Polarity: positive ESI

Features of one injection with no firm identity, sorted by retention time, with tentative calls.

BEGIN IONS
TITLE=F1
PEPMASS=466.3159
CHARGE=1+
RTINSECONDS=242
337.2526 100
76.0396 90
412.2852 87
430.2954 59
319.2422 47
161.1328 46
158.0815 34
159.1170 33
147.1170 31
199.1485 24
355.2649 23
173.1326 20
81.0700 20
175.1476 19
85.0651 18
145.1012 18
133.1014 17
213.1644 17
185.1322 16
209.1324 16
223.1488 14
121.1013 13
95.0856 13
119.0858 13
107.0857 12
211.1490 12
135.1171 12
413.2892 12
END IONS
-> Mass differences fit 2 H2O to 430.2954, 3 H2O to 412.2852. Peaks explained: 430.2954 C26H40NO4+, 412.2852 C26H38NO3+, 337.2526 C24H33O+, 319.2422 C24H31+, 161.1328 C12H17+, 76.0396 C2H6NO2+. Tentatively glycohyocholic acid, CC(CCC(=O)NCC(=O)O)C1CCC2C3C(O)C(O)C4CC(O)CCC4(C)C3CCC12C (C26H43NO6, [M+H]+). Likely class: Steroids and steroid derivatives. Confidence 0.68.
Possible structures for C26H43NO6 [M+H]+ (probability): glycohyocholic acid, CC(CCC(=O)NCC(=O)O)C1CCC2C3C(O)C(O)C4CC(O)CCC4(C)C3CCC12C 68%; other 32%

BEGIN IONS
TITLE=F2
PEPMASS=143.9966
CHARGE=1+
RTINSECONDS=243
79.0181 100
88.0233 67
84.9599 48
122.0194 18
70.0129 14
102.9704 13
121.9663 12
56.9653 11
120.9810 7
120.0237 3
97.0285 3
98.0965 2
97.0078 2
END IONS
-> Reads as inorganic or metal-containing ion. A better scan would help confirm this. Confidence 0.74.

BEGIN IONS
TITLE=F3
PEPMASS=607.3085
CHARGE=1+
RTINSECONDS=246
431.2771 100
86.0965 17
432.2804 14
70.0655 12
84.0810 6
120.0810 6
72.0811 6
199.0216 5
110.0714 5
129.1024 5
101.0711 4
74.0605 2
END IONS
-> Mass differences fit C6H8O6 to 431.2771. Low-mass fragments fit 86.0965 C5H12N+, 84.0810 C5H10N+, 70.0655 C4H8N+. Possible markers: 86.0965 (leucine or isoleucine immonium). Formula candidates: C28H43N6O9+ 0.08. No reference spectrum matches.

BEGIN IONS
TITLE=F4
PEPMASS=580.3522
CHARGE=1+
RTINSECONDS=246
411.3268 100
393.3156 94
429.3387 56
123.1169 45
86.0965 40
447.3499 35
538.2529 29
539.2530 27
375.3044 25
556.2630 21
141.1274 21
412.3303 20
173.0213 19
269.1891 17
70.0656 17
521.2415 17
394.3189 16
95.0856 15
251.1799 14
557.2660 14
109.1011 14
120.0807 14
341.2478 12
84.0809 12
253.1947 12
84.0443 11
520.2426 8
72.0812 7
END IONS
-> Low-mass fragments fit 141.1274 C9H17O+, 123.1169 C9H15+, 86.0965 C5H12N+. Possible markers: 86.0965 (leucine or isoleucine immonium). No formula scored well. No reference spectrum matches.

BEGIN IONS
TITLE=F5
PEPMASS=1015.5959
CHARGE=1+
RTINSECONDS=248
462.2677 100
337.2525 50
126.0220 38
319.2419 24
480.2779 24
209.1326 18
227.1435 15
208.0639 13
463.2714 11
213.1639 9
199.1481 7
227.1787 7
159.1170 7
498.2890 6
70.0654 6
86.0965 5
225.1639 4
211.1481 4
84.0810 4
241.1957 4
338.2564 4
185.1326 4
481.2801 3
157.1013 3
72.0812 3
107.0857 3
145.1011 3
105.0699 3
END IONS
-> Low-mass fragments fit 159.1170 C12H15+, 86.0965 C5H12N+, 70.0654 C4H8N+. No formula scored well. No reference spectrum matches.

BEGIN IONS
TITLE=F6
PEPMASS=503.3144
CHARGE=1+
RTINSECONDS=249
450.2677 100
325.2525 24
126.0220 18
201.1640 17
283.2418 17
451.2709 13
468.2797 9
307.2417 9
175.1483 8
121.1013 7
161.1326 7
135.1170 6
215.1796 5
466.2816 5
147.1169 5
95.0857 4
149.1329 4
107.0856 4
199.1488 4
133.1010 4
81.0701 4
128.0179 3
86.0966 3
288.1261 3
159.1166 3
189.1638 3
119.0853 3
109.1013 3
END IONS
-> Assigned ions: 450.2677 C25H40NO4S+, 325.2525 C23H33O+, 126.0220 C2H8NO3S+. Tentatively CC(CC(=O)NCCS(=O)(=O)O)C1CCC2C3C(O)CC4CC(O)CCC4(C)C3CCC12C (C25H43NO6S, [M+NH4]+). Likely class: Steroids and steroid derivatives. Confidence 0.60.
Possible structures for C25H43NO6S [M+NH4]+ (probability): CC(CC(=O)NCCS(=O)(=O)O)C1CCC2C3C(O)CC4CC(O)CCC4(C)C3CCC12C 60%; CC(CC(=O)NCCS(=O)(=O)O)C1CCC2C1C(C)CC1C2C(O)CC2CC(O)CCC21C 8%; other 32%

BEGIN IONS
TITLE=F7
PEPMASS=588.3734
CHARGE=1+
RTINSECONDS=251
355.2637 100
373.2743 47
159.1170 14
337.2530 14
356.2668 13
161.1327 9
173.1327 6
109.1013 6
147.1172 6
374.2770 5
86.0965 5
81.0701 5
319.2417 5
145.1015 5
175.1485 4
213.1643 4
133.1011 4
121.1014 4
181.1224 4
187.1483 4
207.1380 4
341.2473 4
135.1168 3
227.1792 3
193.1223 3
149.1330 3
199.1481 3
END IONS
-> Fragments: 173.1327 C13H17+, 161.1327 C12H17+, 159.1170 C12H15+, 147.1172 C11H15+, 109.1013 C8H13+, 81.0701 C6H9+. Likely formula C30H50O10 ([M+NH4]+, ion C30H54NO10+). Some main peaks are unassigned, so the spectrum may be mixed.

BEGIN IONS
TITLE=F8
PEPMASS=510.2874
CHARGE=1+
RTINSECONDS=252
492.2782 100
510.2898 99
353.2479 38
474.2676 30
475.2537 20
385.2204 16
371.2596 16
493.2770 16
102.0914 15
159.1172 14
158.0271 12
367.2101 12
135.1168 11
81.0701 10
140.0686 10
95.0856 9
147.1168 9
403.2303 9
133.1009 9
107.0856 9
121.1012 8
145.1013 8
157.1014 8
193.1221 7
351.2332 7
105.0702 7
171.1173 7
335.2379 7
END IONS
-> Mass differences fit H2O to 492.2782, 2 H2O to 474.2676. Best ion formula, uncertain: C27H44NO6S+. A better scan would help confirm this. Confidence 0.79.

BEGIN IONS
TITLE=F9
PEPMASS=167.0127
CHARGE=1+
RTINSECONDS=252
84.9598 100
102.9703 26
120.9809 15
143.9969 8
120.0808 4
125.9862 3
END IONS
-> Reads as inorganic or metal-containing ion. Confidence 0.80.

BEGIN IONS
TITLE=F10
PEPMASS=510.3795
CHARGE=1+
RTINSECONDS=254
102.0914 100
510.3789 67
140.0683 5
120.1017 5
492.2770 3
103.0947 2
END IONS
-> Formula candidates: C29H52NO6+ 0.51. If C29H52NO6+: peaks explained: 120.1017 C5H14NO2+, 102.0914 C5H12NO+. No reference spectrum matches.

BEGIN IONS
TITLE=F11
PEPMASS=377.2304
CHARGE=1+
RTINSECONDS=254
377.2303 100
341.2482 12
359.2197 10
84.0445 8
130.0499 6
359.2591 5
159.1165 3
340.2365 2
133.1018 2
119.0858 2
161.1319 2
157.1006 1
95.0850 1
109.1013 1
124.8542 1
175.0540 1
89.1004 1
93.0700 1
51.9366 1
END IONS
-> Mass differences fit H2O to 359.2197. Fragments: 359.2197 C20H32NaO4+, 159.1165 C12H15+, 133.1018 C10H13+. Best ion formula, uncertain: C20H34NaO5+.

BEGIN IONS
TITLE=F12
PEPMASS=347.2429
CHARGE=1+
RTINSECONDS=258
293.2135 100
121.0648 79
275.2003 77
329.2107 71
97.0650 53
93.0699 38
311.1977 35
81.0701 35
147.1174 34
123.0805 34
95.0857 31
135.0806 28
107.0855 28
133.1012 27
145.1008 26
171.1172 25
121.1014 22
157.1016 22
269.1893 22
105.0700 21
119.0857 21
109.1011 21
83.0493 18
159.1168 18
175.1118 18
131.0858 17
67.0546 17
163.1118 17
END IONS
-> Ion formula C18H35O6+; adduct and structure open. A better scan would help confirm this. Confidence 0.97.

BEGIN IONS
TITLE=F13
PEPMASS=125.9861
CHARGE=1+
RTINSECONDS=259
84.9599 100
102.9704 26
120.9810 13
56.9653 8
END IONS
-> Likely calcium adduct ion: CaC3H4NO2+. Confidence 0.65.

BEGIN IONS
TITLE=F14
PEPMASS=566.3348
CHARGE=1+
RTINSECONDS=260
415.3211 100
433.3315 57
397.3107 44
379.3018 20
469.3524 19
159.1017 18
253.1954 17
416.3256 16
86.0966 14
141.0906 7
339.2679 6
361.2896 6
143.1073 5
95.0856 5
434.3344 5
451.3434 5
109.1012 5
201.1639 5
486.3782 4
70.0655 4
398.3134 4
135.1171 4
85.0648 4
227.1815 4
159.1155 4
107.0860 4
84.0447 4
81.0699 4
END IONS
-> Main product ions: 469.3524 C27H49O6+, 379.3018 C24H43OS+, 339.2679 C24H35O+, 253.1954 C19H25+, 159.1017 C8H15O3+, 141.0906 C8H13O2+. Best ion formula, uncertain: C27H52NO9S+.

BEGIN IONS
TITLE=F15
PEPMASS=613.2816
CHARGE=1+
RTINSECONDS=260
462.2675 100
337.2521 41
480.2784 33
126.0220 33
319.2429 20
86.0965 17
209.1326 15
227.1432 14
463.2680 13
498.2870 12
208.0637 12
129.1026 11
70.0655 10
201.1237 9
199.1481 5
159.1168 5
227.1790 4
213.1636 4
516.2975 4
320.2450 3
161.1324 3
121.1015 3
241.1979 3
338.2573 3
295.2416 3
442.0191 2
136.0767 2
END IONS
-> Fragments: 227.1432 C16H19O+, 208.0637 C7H14NO4S+, 126.0220 C2H8NO3S+, 86.0965 C5H12N+. Ion formula C26H49N2O10S2+; adduct and structure open. Likely class: Steroids and steroid derivatives. Confidence 0.99.

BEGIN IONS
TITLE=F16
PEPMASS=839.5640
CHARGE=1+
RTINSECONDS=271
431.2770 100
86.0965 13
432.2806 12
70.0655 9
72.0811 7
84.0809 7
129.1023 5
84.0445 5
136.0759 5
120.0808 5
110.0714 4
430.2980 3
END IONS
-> Low-mass fragments fit 86.0965 C5H12N+, 72.0811 C4H10N+, 70.0655 C4H8N+. No formula scored well. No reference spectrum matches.

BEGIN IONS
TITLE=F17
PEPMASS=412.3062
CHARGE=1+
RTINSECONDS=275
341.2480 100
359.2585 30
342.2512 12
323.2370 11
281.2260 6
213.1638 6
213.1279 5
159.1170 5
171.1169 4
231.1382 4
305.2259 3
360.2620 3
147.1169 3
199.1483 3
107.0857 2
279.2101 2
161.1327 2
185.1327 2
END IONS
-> Assigned ions: 359.2585 C23H35O3+, 341.2480 C23H33O2+, 323.2370 C23H31O+. Tentatively Norcholic acid, CC(CC(=O)O)C1CCC2C3C(O)CC4CC(O)CCC4(C)C3CC(O)C12C (C23H38O5, [M+NH4]+). Confidence 0.53.
Possible structures for C23H38O5 [M+NH4]+ (probability): Norcholic acid, CC(CC(=O)O)C1CCC2C3C(O)CC4CC(O)CCC4(C)C3CC(O)C12C 53%; CC(CCC(=O)O)C1CCC2C1C(O)CC1C2C(O)CC2CC(O)CCC21C 8%; CC(CCC(=O)O)C1CCC2C3C(O)CC4CC(O)CCC4C3CC(O)C12C 5%; Noravicholic acid, CC(CC(=O)O)C1C(O)CC2C3C(O)CC4CC(O)CCC4(C)C3CCC21C 4%; CC(CCC(=O)O)C1C(O)CC2C1CCC1C2C(O)CC2CC(O)CCC21C 4%; other 26%

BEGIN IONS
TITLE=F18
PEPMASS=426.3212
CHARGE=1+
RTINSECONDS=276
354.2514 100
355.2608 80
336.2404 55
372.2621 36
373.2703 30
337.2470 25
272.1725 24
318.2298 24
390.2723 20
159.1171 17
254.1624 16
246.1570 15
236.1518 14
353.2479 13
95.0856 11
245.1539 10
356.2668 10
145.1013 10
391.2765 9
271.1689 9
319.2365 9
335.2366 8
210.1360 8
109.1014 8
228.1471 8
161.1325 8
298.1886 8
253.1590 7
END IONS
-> Ion formula C24H44NO5+; adduct and structure open. A better scan would help confirm this. Some main peaks are unassigned, so the spectrum may be mixed.

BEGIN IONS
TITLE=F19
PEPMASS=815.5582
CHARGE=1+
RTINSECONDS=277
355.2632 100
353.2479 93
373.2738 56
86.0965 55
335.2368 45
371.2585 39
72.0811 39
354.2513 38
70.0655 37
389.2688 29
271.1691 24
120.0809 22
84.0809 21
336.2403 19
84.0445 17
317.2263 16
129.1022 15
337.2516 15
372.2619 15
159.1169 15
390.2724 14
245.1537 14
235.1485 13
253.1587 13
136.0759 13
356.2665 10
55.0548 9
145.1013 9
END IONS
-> Low-mass fragments fit 86.0965 C5H12N+, 72.0811 C4H10N+, 70.0655 C4H8N+. Possible markers: 86.0965 (leucine or isoleucine immonium), 70.0655 (proline immonium). No formula scored well. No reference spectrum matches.
